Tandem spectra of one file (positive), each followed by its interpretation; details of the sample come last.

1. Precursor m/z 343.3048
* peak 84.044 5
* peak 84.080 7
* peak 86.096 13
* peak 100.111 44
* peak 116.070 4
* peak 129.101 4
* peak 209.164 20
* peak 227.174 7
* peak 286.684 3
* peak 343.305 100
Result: Tentatively N,N'-bis(6-aminohexyl)hexanediamide, NCCCCCCNC(=O)CCCCC(=O)NCCCCCCN (C18H38N4O2, [M+H]+). This scan alone may not settle the call. It comes off at 1.0 min.
Structure candidates for C18H38N4O2 [M+H]+, most likely first: N,N'-bis(6-aminohexyl)hexanediamide, NCCCCCCNC(=O)CCCCC(=O)NCCCCCCN (53%); not listed (47%)
Annotated peaks: 343.305: C18H39N4O2+ (precursor); 227.174: C12H23N2O2+; 129.101: C6H13N2O+; 116.070: C5H10NO2+; 100.111: C6H14N+; 86.096: C5H12N+; 84.080: C5H10N+; 84.044: C4H6NO+

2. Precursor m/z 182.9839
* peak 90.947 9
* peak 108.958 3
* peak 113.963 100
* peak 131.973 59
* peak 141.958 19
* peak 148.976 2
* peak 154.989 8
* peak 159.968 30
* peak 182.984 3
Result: Likely inorganic or metal-containing ion. It comes off at 1.6 min.

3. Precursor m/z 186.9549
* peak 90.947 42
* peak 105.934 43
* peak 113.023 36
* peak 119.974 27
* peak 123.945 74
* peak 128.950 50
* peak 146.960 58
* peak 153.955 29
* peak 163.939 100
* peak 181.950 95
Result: Likely inorganic or metal-containing ion. It comes off at 1.5 min.

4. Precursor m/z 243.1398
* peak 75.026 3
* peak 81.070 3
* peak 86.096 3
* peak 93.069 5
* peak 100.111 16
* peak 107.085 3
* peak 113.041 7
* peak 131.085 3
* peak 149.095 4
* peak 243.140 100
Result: By mass alone: 107.085 C8H11+, 93.069 C7H9+, 81.070 C6H9+. It comes off at 1.6 min.

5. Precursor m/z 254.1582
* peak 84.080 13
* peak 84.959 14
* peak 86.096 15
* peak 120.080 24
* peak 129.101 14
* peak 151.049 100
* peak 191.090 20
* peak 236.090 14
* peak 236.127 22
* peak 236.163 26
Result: Ion formula C10H24NO6+; adduct and structure open. This scan alone may not settle the call. It comes off at 1.1 min.

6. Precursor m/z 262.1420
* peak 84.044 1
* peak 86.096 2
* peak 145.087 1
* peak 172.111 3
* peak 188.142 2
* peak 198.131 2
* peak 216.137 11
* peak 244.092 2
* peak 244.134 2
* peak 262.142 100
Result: C15H20NO3+; most likely C15H19NO3 as [M+H]+. No structure assigned. It comes off at 1.2 min.
Annotated peaks: 262.142: C15H20NO3+ (precursor); 216.137: C14H18NO+; 188.142: C13H18N+; 172.111: C12H14N+; 145.087: C10H11N+•; 86.096: C5H12N+; 84.044: C4H6NO+

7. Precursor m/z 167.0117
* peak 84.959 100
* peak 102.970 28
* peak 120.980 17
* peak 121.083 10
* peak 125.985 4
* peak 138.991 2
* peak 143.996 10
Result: Likely inorganic or metal-containing ion. It comes off at 1.2 min.

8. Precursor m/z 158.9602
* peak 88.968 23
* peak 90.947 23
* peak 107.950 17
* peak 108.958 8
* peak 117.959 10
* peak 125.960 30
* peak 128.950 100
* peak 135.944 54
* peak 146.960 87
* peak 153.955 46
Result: Likely inorganic or metal-containing ion. It comes off at 1.6 min.

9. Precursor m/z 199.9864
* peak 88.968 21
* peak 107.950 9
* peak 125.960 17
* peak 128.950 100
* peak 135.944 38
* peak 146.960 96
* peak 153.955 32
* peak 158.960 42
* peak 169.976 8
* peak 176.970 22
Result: Likely inorganic or metal-containing ion. It comes off at 1.5 min.

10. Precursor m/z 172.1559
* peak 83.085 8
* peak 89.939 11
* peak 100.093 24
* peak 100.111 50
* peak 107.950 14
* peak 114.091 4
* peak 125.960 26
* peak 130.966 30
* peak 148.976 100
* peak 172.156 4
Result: By mass alone: 100.111 C6H14N+. It comes off at 0.9 min.

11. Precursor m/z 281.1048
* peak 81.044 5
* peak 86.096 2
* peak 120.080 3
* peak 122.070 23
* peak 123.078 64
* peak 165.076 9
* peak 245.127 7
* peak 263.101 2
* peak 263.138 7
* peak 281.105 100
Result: Tentatively Cc1ncc(Cn2c(C)c(CCO)sc2=O)c(N)n1 (C12H16N4O2S, [M+H]+). It comes off at 1.1 min.
Structure candidates for C12H16N4O2S [M+H]+, most likely first: Cc1ncc(Cn2c(C)c(CCO)sc2=O)c(N)n1 (64%); not listed (36%)
Annotated peaks: 281.105: C12H17N4O2S+ (precursor); 165.076: C7H9N4O+; 123.078: C6H9N3+•; 122.070: C6H8N3+; 120.080: C8H10N+; 81.044: C4H5N2+

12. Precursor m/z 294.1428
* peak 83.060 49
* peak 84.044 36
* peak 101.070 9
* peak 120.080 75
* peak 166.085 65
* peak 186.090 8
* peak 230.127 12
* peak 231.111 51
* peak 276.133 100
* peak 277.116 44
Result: [M+H]+ of C14H19N3O4; a weak lead is Gln-Phe, NC(=O)CCC(N)C(=O)NC(Cc1ccccc1)C(=O)O or something close to it. It comes off at 1.6 min.
Structure candidates for C14H19N3O4 [M+H]+, most likely first: Gln-Phe, NC(=O)CCC(N)C(=O)NC(Cc1ccccc1)C(=O)O (69%); not listed (31%)
Annotated peaks: 277.116: C14H17N2O4+; 276.133: C14H18N3O3+; 231.111: C13H15N2O2+; 230.127: C13H16N3O+; 186.090: C12H12NO+; 166.085: C9H12NO2+; 120.080: C8H10N+; 101.070: C4H9N2O+; 84.044: C4H6NO+; 83.060: C4H7N2+

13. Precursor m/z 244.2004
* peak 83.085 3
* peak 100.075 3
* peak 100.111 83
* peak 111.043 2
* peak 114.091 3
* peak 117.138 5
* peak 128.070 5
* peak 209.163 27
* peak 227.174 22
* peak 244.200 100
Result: Tentatively N'-(6-aminohexyl)hexanediamide, NCCCCCCNC(=O)CCCCC(N)=O (C12H25N3O2, [M+H]+). It comes off at 0.9 min.
Structure candidates for C12H25N3O2 [M+H]+, most likely first: N'-(6-aminohexyl)hexanediamide, NCCCCCCNC(=O)CCCCC(N)=O (52%); not listed (48%)
Annotated peaks: 244.200: C12H26N3O2+ (precursor); 227.174: C12H23N2O2+; 209.163: C12H21N2O+; 128.070: C6H10NO2+; 117.138: C6H17N2+; 100.111: C6H14N+

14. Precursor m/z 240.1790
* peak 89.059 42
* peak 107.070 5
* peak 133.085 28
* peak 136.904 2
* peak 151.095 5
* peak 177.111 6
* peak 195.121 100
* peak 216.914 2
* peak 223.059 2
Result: Likely 3,6,9,12-Tetraoxatetradecan-1-ol, CCOCCOCCOCCOCCO (C10H22O5, [M+NH4]+). It comes off at 1.6 min.
Structure candidates for C10H22O5 [M+NH4]+, most likely first: 3,6,9,12-Tetraoxatetradecan-1-ol, CCOCCOCCOCCOCCO (73%); not listed (27%)
Annotated peaks: 195.121: C8H19O5+; 177.111: C8H17O4+; 151.095: C6H15O4+ (*OCCOCCOCCO); 107.070: C4H11O3+ (*OCCOCCO); 89.059: C4H9O2+

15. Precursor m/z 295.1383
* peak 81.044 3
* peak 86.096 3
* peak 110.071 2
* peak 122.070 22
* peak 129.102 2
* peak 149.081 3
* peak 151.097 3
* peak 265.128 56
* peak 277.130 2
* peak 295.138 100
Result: Ion formula probably C13H19N4O4+. It comes off at 0.9 min.
Annotated peaks: 295.138: C13H19N4O4+ (precursor); 265.128: C12H17N4O3+; 151.097: C7H11N4+; 149.081: C7H9N4+; 122.070: C6H8N3+; 86.096: C5H12N+; 81.044: C4H5N2+

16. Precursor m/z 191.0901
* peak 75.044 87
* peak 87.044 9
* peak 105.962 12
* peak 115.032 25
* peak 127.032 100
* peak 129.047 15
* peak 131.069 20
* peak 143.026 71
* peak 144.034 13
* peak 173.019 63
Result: Ion formula probably C8H15O5+. Some main peaks are unassigned, so the spectrum may be mixed. It comes off at 1.1 min.

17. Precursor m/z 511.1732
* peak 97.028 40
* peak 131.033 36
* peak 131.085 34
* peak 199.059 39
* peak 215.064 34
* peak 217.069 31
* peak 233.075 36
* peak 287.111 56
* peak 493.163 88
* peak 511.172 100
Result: Candidate ion formulas, none certain: C19H31N2O14+ (100% of fragment height). If C19H31N2O14+: main product ions: 493.163 C19H29N2O13+, 287.111 C13H19O7+, 233.075 C8H13N2O6+, 217.069 C9H13O6+, 215.064 C8H11N2O5+, 199.059 C9H11O5+, 131.085 C10H11+, 131.033 C5H7O4+, 97.028 C5H5O2+. Neutral losses: H2O to 493.163. It comes off at 1.0 min.

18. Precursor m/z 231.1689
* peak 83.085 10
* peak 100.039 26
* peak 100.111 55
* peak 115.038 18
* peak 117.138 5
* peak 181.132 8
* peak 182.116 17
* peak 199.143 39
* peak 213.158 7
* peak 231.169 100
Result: Tentatively methyl 4-(6-aminohexylamino)-4-oxobutanoate, COC(=O)CCC(=O)NCCCCCCN (C11H22N2O3, [M+H]+). It comes off at 1.1 min.
Structure candidates for C11H22N2O3 [M+H]+, most likely first: methyl 4-(6-aminohexylamino)-4-oxobutanoate, COC(=O)CCC(=O)NCCCCCCN (56%); 5-(6-aminohexylamino)-5-oxopentanoic acid, NCCCCCCNC(=O)CCCC(=O)O (6%); not listed (38%)
Annotated peaks: 231.169: C11H23N2O3+ (precursor); 213.158: C11H21N2O2+; 199.143: C10H19N2O2+; 182.116: C10H16NO2+; 181.132: C10H17N2O+; 117.138: C6H17N2+; 115.038: C5H7O3+; 100.111: C6H14N+; 100.039: C4H6NO2+; 83.085: C6H11+

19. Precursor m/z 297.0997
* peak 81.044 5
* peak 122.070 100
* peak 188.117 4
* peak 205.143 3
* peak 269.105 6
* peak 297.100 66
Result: Ion formula probably C12H17N4O3S+. It comes off at 0.9 min.
Annotated peaks: 297.100: C12H17N4O3S+ (precursor); 269.105: C11H17N4O2S+; 122.070: C6H8N3+; 81.044: C4H5N2+

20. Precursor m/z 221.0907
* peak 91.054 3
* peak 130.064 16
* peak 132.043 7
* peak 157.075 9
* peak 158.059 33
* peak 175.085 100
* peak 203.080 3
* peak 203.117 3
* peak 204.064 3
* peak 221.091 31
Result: Tentatively Oxindolylalanine, NC(CC1C(=O)Nc2ccccc21)C(=O)O (C11H12N2O3, [M+H]+). It comes off at 1.4 min.
Structure candidates for C11H12N2O3 [M+H]+, most likely first: Oxindolylalanine, NC(CC1C(=O)Nc2ccccc21)C(=O)O (64%); O=C(O)C1CC2c3ccccc3NOC2N1 (4%); 2-(3-amino-2-oxo-3,4-dihydro-1H-quinolin-4-yl)acetic acid, NC1C(=O)Nc2ccccc2C1CC(=O)O (4%); O=C(O)C1CC2(O)c3ccccc3NC2N1 (3%); not listed (25%)
Annotated peaks: 221.091: C11H13N2O3+ (precursor); 175.085: C10H11N2O+; 158.059: C10H8NO+; 157.075: C10H9N2+; 132.043: C8H6NO+; 130.064: C9H8N+

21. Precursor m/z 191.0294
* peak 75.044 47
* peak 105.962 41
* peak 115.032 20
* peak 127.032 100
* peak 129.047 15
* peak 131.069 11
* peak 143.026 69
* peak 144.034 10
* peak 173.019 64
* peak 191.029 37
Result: C6H11N2OS2+; most likely C6H10N2OS2 as [M+H]+. No structure assigned. It comes off at 1.2 min.
Annotated peaks: 191.029: C6H11N2OS2+ (precursor); 173.019: C6H9N2S2+; 143.026: C5H7N2OS+; 129.047: C5H9N2S+; 127.032: C5H7N2S+; 115.032: C4H7N2S+

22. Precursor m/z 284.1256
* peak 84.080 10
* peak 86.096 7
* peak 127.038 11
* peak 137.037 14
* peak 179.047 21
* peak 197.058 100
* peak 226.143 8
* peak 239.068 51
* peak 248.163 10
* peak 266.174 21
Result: Candidate ion formulas, none certain: C9H22N3O5S+ (69% of fragment height). Neutral losses: C2H7N to 239.068. By mass alone: 127.038 C6H7O3+, 86.096 C5H12N+, 84.080 C5H10N+. It comes off at 1.3 min.

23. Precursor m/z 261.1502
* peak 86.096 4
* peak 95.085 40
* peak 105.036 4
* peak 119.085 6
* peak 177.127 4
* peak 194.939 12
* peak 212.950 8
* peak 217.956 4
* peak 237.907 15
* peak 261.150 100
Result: By mass alone: 95.085 C7H11+. It comes off at 1.4 min.

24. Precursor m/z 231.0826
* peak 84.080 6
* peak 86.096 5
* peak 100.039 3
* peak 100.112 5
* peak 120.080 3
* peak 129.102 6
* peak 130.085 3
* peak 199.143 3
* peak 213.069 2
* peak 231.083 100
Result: Likely inorganic or metal-containing ion. This scan alone may not settle the call. It comes off at 1.0 min.

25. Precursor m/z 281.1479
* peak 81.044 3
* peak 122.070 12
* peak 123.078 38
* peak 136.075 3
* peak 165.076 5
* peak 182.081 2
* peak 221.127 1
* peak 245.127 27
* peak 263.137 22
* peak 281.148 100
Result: Ion formula C14H21N2O4+; adduct and structure open. It comes off at 1.1 min.

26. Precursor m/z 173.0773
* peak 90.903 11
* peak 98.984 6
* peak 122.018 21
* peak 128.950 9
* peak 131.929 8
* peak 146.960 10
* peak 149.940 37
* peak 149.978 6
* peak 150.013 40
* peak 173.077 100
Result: Ion formula probably C6H14NaO4+. This ion alone may not settle the call. Some main peaks are unassigned, so the spectrum may be mixed. It comes off at 1.0 min.

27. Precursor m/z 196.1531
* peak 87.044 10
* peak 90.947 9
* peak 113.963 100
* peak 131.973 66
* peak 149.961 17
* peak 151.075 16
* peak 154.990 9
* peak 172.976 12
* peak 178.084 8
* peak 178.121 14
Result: Ion formula probably C8H22NO4+. The call may need more than this one scan. It comes off at 1.0 min.

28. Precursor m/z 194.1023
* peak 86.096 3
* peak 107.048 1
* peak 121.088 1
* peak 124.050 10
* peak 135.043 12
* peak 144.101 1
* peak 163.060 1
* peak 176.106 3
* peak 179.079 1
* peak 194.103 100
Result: C8H12N5O+; most likely C8H11N5O as [M+H]+. No structure assigned. It comes off at 1.4 min.

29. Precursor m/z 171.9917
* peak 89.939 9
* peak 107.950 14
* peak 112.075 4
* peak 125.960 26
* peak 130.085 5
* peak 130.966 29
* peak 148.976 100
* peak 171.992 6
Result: Likely inorganic or metal-containing ion. It comes off at 1.6 min.

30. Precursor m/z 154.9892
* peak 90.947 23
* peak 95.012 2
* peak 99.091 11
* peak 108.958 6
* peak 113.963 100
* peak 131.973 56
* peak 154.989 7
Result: Likely inorganic or metal-containing ion. It comes off at 1.0 min.

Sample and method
Source given for the study: environmental samples
Mass spectrometer: Q Exactive
Setting: BEAST 2018 mesocosm experiment
Material: seawater dissolved organic matter
Extract: PPL solid-phase extraction
Bloom: 3
Project: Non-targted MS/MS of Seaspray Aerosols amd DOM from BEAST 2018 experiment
